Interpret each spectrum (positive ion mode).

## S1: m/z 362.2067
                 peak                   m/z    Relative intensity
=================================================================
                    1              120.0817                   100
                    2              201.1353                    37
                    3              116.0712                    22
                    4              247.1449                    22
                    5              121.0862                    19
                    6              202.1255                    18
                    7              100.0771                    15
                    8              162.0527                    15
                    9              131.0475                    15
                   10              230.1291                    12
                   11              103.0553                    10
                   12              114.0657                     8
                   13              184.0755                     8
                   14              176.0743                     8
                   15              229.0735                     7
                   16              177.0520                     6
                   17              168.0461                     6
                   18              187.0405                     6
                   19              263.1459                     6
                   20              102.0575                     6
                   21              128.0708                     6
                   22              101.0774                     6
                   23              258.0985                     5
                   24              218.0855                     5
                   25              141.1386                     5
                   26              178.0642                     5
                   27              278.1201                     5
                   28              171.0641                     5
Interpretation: Ion formula probably C19H28N3O4+. tR 206 s.

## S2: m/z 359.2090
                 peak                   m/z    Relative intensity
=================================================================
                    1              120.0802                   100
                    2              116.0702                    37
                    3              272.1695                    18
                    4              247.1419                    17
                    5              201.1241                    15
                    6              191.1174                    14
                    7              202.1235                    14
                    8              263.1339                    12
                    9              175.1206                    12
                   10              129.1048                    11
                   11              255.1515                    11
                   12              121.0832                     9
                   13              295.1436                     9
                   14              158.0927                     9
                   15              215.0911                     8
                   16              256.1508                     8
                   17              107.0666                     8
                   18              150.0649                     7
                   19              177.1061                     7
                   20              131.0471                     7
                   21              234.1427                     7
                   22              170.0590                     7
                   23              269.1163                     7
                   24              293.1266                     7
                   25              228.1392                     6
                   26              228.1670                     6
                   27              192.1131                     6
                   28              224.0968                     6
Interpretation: Small ions: 120.0802 C8H10N+, 116.0702 C5H10NO2+. No confident formula. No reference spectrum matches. tR 207 s.

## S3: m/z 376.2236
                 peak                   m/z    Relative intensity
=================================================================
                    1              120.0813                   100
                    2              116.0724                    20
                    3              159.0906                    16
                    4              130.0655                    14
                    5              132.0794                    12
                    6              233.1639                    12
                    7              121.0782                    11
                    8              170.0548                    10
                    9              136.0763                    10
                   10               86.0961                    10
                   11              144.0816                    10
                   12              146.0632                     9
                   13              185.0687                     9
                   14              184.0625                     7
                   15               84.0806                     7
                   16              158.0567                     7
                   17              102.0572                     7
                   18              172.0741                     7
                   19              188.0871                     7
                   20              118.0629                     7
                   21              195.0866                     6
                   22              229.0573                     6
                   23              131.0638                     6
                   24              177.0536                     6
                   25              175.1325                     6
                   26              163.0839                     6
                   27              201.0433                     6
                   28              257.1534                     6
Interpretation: Likely formula C20H29N3O4 ([M+H]+, ion C20H30N3O4+). A better scan would help confirm this. Confidence 0.75. tR 210 s.
Peaks:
84.0806: C5H10N+
86.0961: C5H12N+
120.0813: C8H10N+
130.0655: C9H8N+
136.0763: C8H10NO+
159.0906: C10H11N2+
170.0548: C6H8N3O3+
175.1325: C9H19O3+
177.0536: C10H9O3+
233.1639: C14H21N2O+
257.1534: C17H21O2+
Structure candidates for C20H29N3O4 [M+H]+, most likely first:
Leu-Phe-Pro, CC(C)CC(N)C(=O)NC(Cc1ccccc1)C(=O)N1CCCC1C(=O)O (0.13)
Ile-Phe-Pro, CCC(C)C(N)C(=O)NC(Cc1ccccc1)C(=O)N1CCCC1C(=O)O (0.07)
Phe-Ile-Pro, CCC(C)C(NC(=O)C(N)Cc1ccccc1)C(=O)N1CCCC1C(=O)O (0.06)
Phe-Leu-Pro, CC(C)CC(NC(=O)C(N)Cc1ccccc1)C(=O)N1CCCC1C(=O)O (0.04)
none of these (0.70)

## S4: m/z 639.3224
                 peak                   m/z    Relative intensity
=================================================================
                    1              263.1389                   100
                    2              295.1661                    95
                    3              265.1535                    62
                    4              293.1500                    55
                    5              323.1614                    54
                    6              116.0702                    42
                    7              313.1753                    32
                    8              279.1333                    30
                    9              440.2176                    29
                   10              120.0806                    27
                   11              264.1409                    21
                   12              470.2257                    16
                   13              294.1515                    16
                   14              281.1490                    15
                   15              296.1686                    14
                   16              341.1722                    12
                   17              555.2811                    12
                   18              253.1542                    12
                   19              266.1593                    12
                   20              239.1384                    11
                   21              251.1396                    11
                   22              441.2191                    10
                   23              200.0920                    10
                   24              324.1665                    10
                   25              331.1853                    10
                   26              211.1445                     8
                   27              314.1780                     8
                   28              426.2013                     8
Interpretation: Ion formula probably C30H47N4O11+. Confidence 0.64. tR 212 s.
Peaks:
116.0702: C5H10NO2+
120.0806: C8H10N+
200.0920: C9H14NO4+
211.1445: C11H19N2O2+
239.1384: C12H19N2O3+
251.1396: C13H19N2O3+
253.1542: C13H21N2O3+
263.1389: C14H19N2O3+
265.1535: C14H21N2O3+
279.1333: C14H19N2O4+
281.1490: C14H21N2O4+
293.1500: C15H21N2O4+
295.1661: C15H23N2O4+
313.1753: C15H25N2O5+
323.1614: C16H23N2O5+
331.1853: C15H27N2O6+
440.2176: C26H32O6+•
470.2257: C22H34N2O9+•
Structure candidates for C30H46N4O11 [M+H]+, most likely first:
CC(C)CC(NC(=O)C(NCC(=O)C(O)C(O)C(O)CO)C(C)O)C(=O)NC(Cc1ccccc1)C(=O)N1CCCC1C(=O)O (in silico) (0.14)
none of these (0.86)

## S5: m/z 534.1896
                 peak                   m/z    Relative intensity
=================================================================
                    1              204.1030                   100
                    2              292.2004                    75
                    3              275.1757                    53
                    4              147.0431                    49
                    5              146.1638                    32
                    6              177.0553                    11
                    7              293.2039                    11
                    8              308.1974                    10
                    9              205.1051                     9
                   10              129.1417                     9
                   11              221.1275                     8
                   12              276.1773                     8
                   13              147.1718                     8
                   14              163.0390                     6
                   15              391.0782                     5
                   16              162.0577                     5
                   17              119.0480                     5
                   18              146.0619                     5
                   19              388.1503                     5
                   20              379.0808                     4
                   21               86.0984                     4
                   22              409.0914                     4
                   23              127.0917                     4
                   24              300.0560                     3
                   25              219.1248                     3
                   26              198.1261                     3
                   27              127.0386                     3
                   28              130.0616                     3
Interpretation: Likely formula C25H31N3O8S ([M+H]+, ion C25H32N3O8S+). Likely class: Organic sulfuric acids and derivatives. Confidence 0.88. tR 212 s.
Peaks:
147.0431: C9H7O2+
162.0577: C6H12NO2S+
163.0390: C9H7O3+
177.0553: C10H9O3+
221.1275: C12H17N2O2+
275.1757: C16H23N2O2+
292.2004: C16H26N3O2+
308.1974: C16H26N3O3+
388.1503: C19H22N3O6+
Structure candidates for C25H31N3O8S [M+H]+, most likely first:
O=C(C=Cc1ccc(O)cc1)NCCCCNCCCNC(=O)C=Cc1ccc(O)c(OS(=O)(=O)O)c1 (in silico) (0.12)
O=C(C=Cc1ccc(O)cc1)NCCCCNCCCNC(=O)C=Cc1ccc(OS(=O)(=O)O)c(O)c1 (in silico) (0.05)
none of these (0.83)

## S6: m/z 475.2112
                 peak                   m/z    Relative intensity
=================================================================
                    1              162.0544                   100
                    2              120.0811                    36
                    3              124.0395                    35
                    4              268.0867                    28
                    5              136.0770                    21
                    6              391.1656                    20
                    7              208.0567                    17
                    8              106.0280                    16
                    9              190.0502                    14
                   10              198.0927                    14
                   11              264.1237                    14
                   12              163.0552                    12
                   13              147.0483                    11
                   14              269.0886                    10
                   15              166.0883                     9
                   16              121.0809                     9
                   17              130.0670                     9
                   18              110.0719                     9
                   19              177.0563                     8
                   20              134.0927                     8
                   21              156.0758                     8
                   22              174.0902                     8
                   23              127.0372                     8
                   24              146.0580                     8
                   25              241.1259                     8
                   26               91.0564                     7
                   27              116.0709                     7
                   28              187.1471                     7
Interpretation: Small ions: 156.0758 C6H10N3O2+, 124.0395 C6H6NO2+, 120.0811 C8H10N+, 116.0709 C5H10NO2+. No confident formula. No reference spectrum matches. tR 212 s.

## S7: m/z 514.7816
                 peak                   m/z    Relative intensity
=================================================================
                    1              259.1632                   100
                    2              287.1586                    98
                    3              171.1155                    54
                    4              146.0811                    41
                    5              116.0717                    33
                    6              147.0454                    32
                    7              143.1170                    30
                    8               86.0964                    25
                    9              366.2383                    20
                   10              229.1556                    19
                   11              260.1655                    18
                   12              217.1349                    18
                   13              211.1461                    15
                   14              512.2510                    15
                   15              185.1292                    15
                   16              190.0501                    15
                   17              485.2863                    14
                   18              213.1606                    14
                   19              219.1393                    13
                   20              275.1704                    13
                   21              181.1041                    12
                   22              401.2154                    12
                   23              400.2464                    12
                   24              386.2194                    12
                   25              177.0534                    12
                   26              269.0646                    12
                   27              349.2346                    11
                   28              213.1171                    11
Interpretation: Small ions: 146.0811 C6H12NO3+, 86.0964 C5H12N+. No confident formula. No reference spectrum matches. tR 214 s.

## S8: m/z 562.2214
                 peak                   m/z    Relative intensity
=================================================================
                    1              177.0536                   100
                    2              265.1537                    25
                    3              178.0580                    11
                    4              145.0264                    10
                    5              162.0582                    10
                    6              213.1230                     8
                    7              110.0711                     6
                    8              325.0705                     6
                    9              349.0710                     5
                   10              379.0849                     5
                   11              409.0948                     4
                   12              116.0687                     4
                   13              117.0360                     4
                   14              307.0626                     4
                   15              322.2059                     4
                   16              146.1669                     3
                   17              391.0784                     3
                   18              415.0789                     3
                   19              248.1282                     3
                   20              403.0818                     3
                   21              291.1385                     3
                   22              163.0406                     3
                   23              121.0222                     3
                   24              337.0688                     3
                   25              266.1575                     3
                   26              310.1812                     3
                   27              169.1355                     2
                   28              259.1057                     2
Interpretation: Likely formula C27H35N3O8S ([M+H]+, ion C27H36N3O8S+). Likely class: Cinnamic acids and derivatives. Confidence 0.81. tR 214 s.
Peaks:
110.0711: C5H8N3+
162.0582: C6H12NO2S+
177.0536: C10H9O3+
213.1230: C10H17N2O3+
265.1537: C14H21N2O3+
349.0710: C12H17N2O8S+
379.0849: C18H19O7S+
409.0948: C19H21O8S+
Structure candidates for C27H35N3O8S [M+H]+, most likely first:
COc1cc(C=CC(=O)NCCCCNC(=O)CC(SCC(N)C(=O)O)c2ccc(O)c(OC)c2)ccc1O (in silico) (0.17)
none of these (0.83)

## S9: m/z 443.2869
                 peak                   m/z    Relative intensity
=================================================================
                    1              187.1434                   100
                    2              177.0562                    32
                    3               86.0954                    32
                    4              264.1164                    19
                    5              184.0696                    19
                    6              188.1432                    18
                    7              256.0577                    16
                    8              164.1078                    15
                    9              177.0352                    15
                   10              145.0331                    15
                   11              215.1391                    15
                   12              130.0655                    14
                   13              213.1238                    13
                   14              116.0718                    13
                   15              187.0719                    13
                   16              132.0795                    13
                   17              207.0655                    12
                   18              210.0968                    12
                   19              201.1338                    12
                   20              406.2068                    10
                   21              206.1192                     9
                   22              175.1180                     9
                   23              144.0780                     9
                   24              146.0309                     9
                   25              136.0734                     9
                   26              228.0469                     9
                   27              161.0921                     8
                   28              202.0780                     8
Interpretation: Ion formula probably C21H39N4O6+. A better scan would help confirm this. Confidence 0.73. tR 214 s.
Peaks:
86.0954: C5H12N+
130.0655: C9H8N+
161.0921: C6H13N2O3+
175.1180: C6H15N4O2+
177.0562: C13H7N+•
187.0719: C7H11N2O4+
187.1434: C9H19N2O2+
188.1432: C13H18N+
201.1338: C8H17N4O2+
210.0968: C7H16NO6+
213.1238: C10H17N2O3+
215.1391: C10H19N2O3+

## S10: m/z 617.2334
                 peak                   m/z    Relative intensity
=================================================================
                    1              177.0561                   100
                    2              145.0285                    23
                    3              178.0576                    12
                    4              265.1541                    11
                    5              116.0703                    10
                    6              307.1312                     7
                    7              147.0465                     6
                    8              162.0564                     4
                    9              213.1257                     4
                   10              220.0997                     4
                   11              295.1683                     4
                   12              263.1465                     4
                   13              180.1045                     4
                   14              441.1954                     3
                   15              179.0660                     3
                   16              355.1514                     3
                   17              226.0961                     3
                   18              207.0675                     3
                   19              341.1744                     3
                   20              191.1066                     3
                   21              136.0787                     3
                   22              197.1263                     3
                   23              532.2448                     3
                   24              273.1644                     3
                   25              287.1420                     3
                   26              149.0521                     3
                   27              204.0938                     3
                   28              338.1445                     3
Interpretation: Likely formula C30H36N2O12 ([M+H]+, ion C30H37N2O12+). Confidence 0.88. tR 215 s.
Peaks:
116.0703: C5H10NO2+
145.0285: C9H5O2+
177.0561: C13H7N+•
265.1541: C14H21N2O3+
307.1312: C20H19O3+
Structure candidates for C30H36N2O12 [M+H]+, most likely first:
COc1cc(C=CC(=O)NCCCCNC(=O)C=Cc2ccc(OC3OC(C(=O)O)C(O)C(O)C3O)c(OC)c2)ccc1O (in silico) (0.20)
none of these (0.80)

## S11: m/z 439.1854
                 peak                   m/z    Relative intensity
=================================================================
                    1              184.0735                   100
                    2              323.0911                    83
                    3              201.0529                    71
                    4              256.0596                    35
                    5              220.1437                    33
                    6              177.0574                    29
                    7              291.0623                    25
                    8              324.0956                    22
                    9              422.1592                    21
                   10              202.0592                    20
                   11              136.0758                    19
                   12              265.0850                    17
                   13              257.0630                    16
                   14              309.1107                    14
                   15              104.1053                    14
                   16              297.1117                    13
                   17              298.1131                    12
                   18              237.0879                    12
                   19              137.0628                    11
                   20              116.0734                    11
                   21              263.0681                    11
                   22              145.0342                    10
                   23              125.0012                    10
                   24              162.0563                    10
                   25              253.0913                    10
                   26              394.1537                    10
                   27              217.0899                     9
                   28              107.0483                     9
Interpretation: Losses from the precursor: NH3 to 422.1592. Small ions: 136.0758 C8H10NO+. No confident formula. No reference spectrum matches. tR 215 s.

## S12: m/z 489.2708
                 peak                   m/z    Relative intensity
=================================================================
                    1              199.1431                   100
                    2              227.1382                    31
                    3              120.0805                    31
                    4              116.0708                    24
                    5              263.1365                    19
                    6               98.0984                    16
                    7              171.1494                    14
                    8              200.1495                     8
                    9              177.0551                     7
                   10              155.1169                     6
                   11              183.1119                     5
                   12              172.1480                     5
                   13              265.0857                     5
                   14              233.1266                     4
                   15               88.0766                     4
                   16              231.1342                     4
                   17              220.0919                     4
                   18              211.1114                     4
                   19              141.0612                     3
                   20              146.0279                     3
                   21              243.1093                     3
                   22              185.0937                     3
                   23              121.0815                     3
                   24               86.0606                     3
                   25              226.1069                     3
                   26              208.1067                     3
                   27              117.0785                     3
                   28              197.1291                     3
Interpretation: Ion formula probably C25H37N4O6+. Confidence 0.54. tR 216 s.
Peaks:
116.0708: C5H10NO2+
120.0805: C8H10N+
155.1169: C8H15N2O+
171.1494: C9H19N2O+
177.0551: C10H9O3+
183.1119: C9H15N2O2+
199.1431: C10H19N2O2+
227.1382: C11H19N2O3+
233.1266: C13H17N2O2+
265.0857: C17H13O3+

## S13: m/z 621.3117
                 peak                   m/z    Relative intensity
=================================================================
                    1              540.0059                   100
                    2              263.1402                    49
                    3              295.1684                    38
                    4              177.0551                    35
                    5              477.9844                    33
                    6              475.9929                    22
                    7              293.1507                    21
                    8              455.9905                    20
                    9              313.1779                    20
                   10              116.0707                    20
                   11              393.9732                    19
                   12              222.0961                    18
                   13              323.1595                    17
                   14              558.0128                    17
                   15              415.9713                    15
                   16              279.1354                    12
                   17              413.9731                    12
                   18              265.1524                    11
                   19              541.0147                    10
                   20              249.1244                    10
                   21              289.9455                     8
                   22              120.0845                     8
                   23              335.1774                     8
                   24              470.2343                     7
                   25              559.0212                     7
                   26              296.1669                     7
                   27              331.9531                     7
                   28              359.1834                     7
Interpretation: Ion formula probably C30H45N4O10+. Another ion of the same compound would help confirm this. Confidence 0.74. tR 218 s.
Peaks:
116.0707: C5H10NO2+
177.0551: C10H9O3+
222.0961: C8H16NO6+
249.1244: C13H17N2O3+
263.1402: C14H19N2O3+
279.1354: C17H17N3O+•
293.1507: C15H21N2O4+
295.1684: C20H23O2+
323.1595: C16H23N2O5+
335.1774: C26H23+

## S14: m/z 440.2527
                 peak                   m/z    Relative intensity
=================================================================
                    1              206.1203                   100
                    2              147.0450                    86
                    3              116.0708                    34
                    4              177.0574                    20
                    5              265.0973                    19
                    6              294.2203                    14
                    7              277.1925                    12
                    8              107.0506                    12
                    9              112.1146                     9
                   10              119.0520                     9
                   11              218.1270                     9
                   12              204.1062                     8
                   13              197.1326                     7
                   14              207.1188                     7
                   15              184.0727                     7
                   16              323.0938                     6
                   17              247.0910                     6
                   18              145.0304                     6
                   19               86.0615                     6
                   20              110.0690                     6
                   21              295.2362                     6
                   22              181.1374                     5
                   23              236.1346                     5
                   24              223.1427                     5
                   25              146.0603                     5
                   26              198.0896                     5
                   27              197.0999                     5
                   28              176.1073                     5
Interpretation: The ion is C25H34N3O4+. A better scan would help confirm this. tR 218 s.

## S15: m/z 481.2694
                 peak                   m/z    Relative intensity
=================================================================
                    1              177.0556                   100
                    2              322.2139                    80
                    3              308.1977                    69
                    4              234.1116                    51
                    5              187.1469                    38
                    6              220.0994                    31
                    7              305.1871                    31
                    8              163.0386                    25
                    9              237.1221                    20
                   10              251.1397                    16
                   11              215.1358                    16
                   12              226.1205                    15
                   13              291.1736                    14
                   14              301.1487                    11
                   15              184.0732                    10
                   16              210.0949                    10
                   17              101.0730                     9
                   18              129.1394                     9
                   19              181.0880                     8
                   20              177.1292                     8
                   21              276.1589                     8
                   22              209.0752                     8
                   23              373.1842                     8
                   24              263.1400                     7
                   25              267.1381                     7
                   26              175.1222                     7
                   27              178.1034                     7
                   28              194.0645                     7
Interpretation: Small ions: 129.1394 C7H17N2+. No confident formula. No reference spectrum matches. tR 218 s.

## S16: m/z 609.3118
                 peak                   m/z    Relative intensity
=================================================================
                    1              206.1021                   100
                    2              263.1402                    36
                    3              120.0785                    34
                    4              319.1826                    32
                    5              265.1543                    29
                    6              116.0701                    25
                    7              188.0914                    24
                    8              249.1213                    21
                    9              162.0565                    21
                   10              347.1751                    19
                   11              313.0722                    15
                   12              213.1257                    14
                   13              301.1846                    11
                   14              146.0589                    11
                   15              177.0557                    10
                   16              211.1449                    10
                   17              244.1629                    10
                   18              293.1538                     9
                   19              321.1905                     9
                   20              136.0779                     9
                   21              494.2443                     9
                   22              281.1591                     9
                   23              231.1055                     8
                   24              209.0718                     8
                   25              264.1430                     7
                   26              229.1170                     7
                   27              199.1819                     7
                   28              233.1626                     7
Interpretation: Likely formula C29H44N4O10 ([M+H]+, ion C29H45N4O10+). A better scan would help confirm this. Confidence 0.85. tR 220 s.
Peaks:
116.0701: C5H10NO2+
146.0589: C9H8NO+
188.0914: C8H14NO4+
206.1021: C8H16NO5+
209.0718: C13H9N2O+
211.1449: C11H19N2O2+
229.1170: C10H17N2O4+
263.1402: C14H19N2O3+
265.1543: C14H21N2O3+
293.1538: C20H21O2+
347.1751: C10H27N4O9+

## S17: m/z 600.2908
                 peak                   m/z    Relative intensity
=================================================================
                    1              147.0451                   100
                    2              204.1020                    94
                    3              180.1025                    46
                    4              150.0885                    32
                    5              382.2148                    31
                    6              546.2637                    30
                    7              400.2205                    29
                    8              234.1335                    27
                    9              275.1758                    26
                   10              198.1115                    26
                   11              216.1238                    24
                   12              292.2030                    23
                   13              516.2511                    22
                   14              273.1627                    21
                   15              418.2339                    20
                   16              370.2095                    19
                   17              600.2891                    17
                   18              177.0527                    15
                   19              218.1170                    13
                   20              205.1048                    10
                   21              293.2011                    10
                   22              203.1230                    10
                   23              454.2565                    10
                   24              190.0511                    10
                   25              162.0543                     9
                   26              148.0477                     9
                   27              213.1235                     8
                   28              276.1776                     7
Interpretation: Likely formula C31H41N3O9 ([M+H]+, ion C31H42N3O9+). Confidence 0.82. tR 221 s.
Peaks:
162.0543: C9H8NO2+
177.0527: C8H7N3O2+•
180.1025: C10H14NO2+
198.1115: C10H16NO3+
204.1020: C12H14NO2+
213.1235: C10H17N2O3+
216.1238: C10H18NO4+
218.1170: C13H16NO2+
234.1335: C10H20NO5+
273.1627: C21H21+
275.1758: C16H23N2O2+
293.2011: C20H25N2+
370.2095: C18H30N2O6+•
382.2148: C24H30O4+•
418.2339: C22H32N3O5+
516.2511: C30H34N3O5+ loss of CH8O4
600.2891: precursor

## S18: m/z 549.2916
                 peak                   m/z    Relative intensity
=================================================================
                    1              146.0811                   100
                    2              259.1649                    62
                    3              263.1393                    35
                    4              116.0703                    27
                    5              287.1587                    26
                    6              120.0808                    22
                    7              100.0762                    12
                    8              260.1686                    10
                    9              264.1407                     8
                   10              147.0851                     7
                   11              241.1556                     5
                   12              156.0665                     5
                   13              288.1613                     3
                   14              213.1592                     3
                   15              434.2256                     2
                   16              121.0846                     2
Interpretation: Ion formula probably C27H41N4O8+. Confidence 0.63. tR 223 s.
Peaks:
100.0762: C5H10NO+
116.0703: C5H10NO2+
120.0808: C8H10N+
146.0811: C6H12NO3+
241.1556: C12H21N2O3+
259.1649: C12H23N2O4+
263.1393: C14H19N2O3+
287.1587: C13H23N2O5+

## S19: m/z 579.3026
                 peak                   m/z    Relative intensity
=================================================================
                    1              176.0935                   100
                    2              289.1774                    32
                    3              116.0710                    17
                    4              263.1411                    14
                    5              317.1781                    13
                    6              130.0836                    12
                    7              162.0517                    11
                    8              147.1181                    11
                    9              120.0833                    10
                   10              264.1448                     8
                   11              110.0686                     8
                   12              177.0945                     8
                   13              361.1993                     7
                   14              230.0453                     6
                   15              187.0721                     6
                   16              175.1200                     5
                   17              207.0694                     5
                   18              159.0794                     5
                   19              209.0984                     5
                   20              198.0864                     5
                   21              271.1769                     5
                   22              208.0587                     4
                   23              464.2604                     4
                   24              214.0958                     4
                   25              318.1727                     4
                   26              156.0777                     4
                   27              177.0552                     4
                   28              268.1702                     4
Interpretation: Ion formula probably C29H39N8O5+. Confidence 0.53. tR 223 s.
Peaks:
116.0710: C5H10NO2+
159.0794: C11H11O+
176.0935: C8H10N5+
198.0864: C8H12N3O3+
264.1448: C12H18N5O2+
271.1769: C12H23N4O3+
289.1774: C14H21N6O+
464.2604: C21H34N7O5+

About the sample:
Organism: Mus musculus
MS platform: maXis
Preparation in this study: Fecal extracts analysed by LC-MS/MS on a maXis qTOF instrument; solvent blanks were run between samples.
Method: maXis qTOF, LC-MS/MS
Treatment: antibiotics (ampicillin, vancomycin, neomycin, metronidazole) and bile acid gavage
Material: feces
Study: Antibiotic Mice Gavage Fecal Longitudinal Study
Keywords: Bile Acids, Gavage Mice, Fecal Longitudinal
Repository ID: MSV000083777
